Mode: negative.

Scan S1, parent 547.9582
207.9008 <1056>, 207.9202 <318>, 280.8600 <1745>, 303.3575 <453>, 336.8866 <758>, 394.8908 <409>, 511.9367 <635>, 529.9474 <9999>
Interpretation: Likely inorganic or metal-containing ion. (p = 0.80). It comes off at 13.5 min. CE 30.

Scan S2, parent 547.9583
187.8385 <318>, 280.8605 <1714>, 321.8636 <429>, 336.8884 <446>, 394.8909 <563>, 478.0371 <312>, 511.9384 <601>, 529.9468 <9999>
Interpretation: Likely inorganic or metal-containing ion. (p = 0.80). It comes off at 13.3 min. CE 30.

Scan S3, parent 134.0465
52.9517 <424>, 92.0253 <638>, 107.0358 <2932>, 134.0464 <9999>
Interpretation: Tentatively Adenine, Nc1nc[nH]c2ncnc1-2 or a related isomer (C5H5N5, [M-H]-). (p = 0.52). It comes off at 13.4 min. CE 30.
Peak assignments: 92.0253: C4H2N3-; 107.0358: C4H3N4-; 134.0464: precursor
Ranked candidates for C5H5N5 [M-H]-: Adenine, Nc1nc[nH]c2ncnc1-2: 0.48; 1H-Pyrazolo[3,4-d]pyrimidin-4-amine, Nc1ncnc2[nH]ncc12: 0.13; none of these: 0.39

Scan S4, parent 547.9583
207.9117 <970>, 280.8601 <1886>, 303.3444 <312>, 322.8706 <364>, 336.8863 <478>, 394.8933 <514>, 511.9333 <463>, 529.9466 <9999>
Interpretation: Likely inorganic or metal-containing ion. (p = 0.80). It comes off at 13.2 min. CE 30.

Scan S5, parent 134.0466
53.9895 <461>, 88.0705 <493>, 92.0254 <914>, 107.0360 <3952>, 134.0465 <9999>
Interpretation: Tentatively Adenine, Nc1nc[nH]c2ncnc1-2 (C5H5N5, [M-H]-). A better scan would help confirm this. (p = 0.54). It comes off at 13.4 min. CE 30.
Peak assignments: 92.0254: C4H2N3-; 107.0360: C4H3N4-; 134.0465: precursor
Ranked candidates for C5H5N5 [M-H]-: Adenine, Nc1nc[nH]c2ncnc1-2: 0.54; 1H-Pyrazolo[3,4-d]pyrimidin-4-amine, Nc1ncnc2[nH]ncc12: 0.09; none of these: 0.37

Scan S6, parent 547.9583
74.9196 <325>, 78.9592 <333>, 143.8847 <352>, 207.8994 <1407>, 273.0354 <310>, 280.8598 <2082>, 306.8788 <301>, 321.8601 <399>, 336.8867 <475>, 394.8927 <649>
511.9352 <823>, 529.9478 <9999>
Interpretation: Likely inorganic or metal-containing ion. (p = 0.80). It comes off at 13.4 min. CE 30.

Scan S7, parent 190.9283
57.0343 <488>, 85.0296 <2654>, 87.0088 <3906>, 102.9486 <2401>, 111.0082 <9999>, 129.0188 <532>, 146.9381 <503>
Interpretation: Likely inorganic or metal-containing ion. A better scan would help confirm this. (p = 0.78) The spectrum may be mixed. It comes off at 13.4 min. CE 30.

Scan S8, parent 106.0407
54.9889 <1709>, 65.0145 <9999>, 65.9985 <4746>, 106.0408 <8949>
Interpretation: Ion formula probably C5H4N3-. (p = 0.62). It comes off at 13.4 min. CE 30.
Peak assignments: 65.0145: C3HN2-; 106.0408: precursor

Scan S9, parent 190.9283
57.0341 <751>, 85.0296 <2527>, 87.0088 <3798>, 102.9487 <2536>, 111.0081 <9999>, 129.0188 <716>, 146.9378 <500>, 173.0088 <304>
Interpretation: Likely inorganic or metal-containing ion. A better scan would help confirm this. (p = 0.78) The spectrum may be mixed. It comes off at 13.3 min. CE 30.

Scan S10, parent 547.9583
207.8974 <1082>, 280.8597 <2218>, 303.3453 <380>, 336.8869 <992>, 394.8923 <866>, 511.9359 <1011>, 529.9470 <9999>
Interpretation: Likely inorganic or metal-containing ion. (p = 0.80). It comes off at 13.6 min. CE 30.

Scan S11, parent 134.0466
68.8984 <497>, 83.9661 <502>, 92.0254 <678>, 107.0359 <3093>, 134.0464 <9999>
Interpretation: Likely Adenine, Nc1nc[nH]c2ncnc1-2 (C5H5N5, [M-H]-). (p = 0.72). It comes off at 13.6 min. CE 30.
Peak assignments: 92.0254: C4H2N3-; 107.0359: C4H3N4-; 134.0464: precursor
Ranked candidates for C5H5N5 [M-H]-: Adenine, Nc1nc[nH]c2ncnc1-2: 0.72; 1H-Pyrazolo[3,4-d]pyrimidin-4-amine, Nc1ncnc2[nH]ncc12: 0.04; 4-amino-1H-imidazole-5-carboximidoyl isocyanide, [C-]#[N+]C(=N)c1[nH]cnc1N: 0.03; none of these: 0.21

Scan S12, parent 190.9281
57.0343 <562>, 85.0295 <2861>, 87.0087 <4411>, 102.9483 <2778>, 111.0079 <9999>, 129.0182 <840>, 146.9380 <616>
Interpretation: Likely inorganic or metal-containing ion. A better scan would help confirm this. (p = 0.78) The spectrum may be mixed. It comes off at 13.3 min. CE 30.

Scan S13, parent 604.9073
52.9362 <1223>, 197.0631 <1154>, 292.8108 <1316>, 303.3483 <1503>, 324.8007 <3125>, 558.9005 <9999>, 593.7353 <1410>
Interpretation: Likely inorganic or metal-containing ion. (p = 0.80). It comes off at 13.4 min. CE 30.

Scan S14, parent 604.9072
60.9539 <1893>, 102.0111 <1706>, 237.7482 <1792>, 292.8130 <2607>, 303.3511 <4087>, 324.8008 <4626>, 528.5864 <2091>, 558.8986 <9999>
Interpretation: Likely inorganic or metal-containing ion. (p = 0.80). It comes off at 13.5 min. CE 30.

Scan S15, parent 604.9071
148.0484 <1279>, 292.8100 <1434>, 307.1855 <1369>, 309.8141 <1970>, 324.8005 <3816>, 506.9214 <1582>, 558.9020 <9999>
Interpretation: Likely inorganic or metal-containing ion. (p = 0.80). It comes off at 13.3 min. CE 30.

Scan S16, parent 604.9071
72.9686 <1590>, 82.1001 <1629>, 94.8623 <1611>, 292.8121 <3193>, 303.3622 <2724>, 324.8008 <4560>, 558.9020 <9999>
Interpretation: Likely inorganic or metal-containing ion. (p = 0.80). It comes off at 13.3 min. CE 30.

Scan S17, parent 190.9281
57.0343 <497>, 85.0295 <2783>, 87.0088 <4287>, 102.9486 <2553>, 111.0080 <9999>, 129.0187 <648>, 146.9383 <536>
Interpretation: Likely inorganic or metal-containing ion. A better scan would help confirm this. (p = 0.78) The spectrum may be mixed. It comes off at 13.2 min. CE 30.

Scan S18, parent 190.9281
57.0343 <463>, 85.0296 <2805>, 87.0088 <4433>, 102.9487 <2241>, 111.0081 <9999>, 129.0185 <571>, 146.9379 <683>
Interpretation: Likely inorganic or metal-containing ion. A better scan would help confirm this. (p = 0.78) The spectrum may be mixed. It comes off at 13.5 min. CE 30.

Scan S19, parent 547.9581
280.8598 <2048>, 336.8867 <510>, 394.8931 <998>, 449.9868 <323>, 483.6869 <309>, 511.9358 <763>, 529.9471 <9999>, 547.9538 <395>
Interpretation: Likely inorganic or metal-containing ion. (p = 0.80). It comes off at 13.4 min. CE 30.

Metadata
MS platform: Thermo Q Exactive HF hybrid Orbitrap
Study design: HEK293T cells transfected with GFP or SCCPDH-Myc were treated with DMSO or the CF corrector VX-445 to probe the off-target SCCPDH. Untargeted metabolomics tests whether SCCPDH overexpression alters amino acid metabolism and whether VX-445 gives opposite changes.
Run type: pooled QC
This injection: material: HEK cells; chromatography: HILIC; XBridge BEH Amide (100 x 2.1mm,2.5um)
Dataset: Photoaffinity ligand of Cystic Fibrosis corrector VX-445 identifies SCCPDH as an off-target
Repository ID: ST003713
